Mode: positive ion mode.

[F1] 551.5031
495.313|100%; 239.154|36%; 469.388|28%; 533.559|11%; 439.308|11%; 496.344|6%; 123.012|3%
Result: Ion formula C35H67O4+; adduct and structure open. A better scan would help confirm this. RT 47.0 min.

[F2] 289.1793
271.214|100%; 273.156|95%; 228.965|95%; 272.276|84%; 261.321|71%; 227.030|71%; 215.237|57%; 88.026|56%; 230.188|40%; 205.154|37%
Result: Ion formula probably C18H25O3+. A better scan would help confirm this. Some main peaks are unassigned, so the spectrum may be mixed. RT 46.3 min.

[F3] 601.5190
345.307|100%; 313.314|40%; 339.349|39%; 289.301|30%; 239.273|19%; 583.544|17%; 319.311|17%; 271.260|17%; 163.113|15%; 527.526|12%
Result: Ion formula probably C39H69O4+. A better scan would help confirm this. RT 46.8 min.

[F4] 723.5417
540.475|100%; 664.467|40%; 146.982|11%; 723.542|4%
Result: Tentatively the lipid SM 34:2;O2 (C39H77N2O6P, [M+Na]+). Estimated probability 0.55. RT 46.1 min.
Peak assignments: 723.542: precursor; 664.467: C36H68NNaO6P+; 146.982: C2H5NaO4P+

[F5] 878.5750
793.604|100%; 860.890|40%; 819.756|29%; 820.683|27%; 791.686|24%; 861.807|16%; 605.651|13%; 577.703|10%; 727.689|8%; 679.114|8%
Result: Ion formula probably C45H85NO13P+. RT 46.9 min.

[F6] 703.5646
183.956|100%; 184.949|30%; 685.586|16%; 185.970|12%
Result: Ion formula probably C39H78N2O6P+. The selected precursor is its M+2 isotope peak. RT 46.1 min.

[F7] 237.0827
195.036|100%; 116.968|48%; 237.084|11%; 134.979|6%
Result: Probably not a sample metabolite as such: calcium adduct ion, CaC8H21O3S+. Estimated probability 0.93. RT 46.2 min.

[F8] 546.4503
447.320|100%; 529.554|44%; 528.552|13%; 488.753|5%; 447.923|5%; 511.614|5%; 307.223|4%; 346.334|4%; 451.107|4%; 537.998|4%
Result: Ion formula probably C34H60NO4+. A better scan would help confirm this. Some main peaks are unassigned, so the spectrum may be mixed. RT 46.5 min.

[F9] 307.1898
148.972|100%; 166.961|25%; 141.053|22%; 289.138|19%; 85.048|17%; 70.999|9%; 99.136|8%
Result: Ion formula probably C18H27O4+. A better scan would help confirm this. Some main peaks are unassigned, so the spectrum may be mixed. RT 46.0 min.

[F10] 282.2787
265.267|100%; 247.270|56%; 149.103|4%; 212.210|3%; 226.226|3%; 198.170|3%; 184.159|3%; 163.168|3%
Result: Ion formula C18H36NO+; adduct and structure open. A better scan would help confirm this. Some main peaks are unassigned, so the spectrum may be mixed. RT 46.5 min.

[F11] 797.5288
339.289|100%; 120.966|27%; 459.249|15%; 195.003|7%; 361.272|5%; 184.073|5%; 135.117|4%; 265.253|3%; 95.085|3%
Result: Ion formula probably C42H79NaO10P+. RT 46.4 min.
Peak assignments: 361.272: C21H38NaO3+; 339.289: C21H39O3+; 195.003: C3H9NaO6P+

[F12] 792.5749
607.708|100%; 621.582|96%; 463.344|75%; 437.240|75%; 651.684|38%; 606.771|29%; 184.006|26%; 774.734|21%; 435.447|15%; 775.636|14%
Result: Ion formula probably C42H83NO10P+. RT 46.2 min.

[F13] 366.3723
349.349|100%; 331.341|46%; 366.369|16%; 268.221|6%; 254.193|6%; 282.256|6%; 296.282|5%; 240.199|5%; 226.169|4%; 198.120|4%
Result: Ion formula probably C24H48NO+. RT 46.5 min.

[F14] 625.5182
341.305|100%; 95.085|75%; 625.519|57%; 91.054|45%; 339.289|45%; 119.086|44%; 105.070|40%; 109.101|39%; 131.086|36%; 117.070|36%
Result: Ion formula probably C41H69O4+. RT 46.2 min.
Peak assignments: 625.519: precursor; 341.305: C21H41O3+; 339.289: C21H39O3+; 131.086: C10H11+; 119.086: C9H11+; 117.070: C9H9+; 109.101: C8H13+; 105.070: C8H9+; 95.085: C7H11+; 91.054: C7H7+

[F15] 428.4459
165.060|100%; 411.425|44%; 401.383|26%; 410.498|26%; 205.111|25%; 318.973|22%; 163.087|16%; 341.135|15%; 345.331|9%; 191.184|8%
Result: Ion formula probably C27H58NO2+. A better scan would help confirm this. RT 46.8 min.

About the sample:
Sample origin: Homo sapiens
Mass spectrometer: LTQ Orbitrap Velos
Sample: material: Calu-3 2B4 cells; method: lipidomics, positive mode; treatment: icMERS-CoV infection; time: 7 hours
Dataset: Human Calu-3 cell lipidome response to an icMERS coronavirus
